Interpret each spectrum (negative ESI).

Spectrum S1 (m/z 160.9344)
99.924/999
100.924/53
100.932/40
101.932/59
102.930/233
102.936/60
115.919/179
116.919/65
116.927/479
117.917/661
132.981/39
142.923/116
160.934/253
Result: Reads as inorganic or metal-containing ion. The spectrum may be mixed. Elutes at 262 s. CE 21.5.

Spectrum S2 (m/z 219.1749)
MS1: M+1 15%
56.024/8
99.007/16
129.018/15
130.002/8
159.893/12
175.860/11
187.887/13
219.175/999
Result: Tentative composition C15H23O-. A better scan would help confirm this. Elutes at 261 s. CE 21.5.

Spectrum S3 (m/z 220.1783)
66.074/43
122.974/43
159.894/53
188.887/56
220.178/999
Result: Reads as inorganic or metal-containing ion. A better scan would help confirm this. Elutes at 262 s. CE 21.5.

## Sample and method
Species: Solanum lycopersicum
Mass spectrometer: Thermo Q Exactive Plus Orbitrap
Preparation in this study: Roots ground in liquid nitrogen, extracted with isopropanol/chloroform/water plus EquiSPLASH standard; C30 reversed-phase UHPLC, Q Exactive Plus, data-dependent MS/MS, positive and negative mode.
Treatment: hypoxia (48 h waterlogging)
Material: roots
Strain: Moneymaker
Extract: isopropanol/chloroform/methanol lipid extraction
Method: C30 reversed phase, negative mode
Data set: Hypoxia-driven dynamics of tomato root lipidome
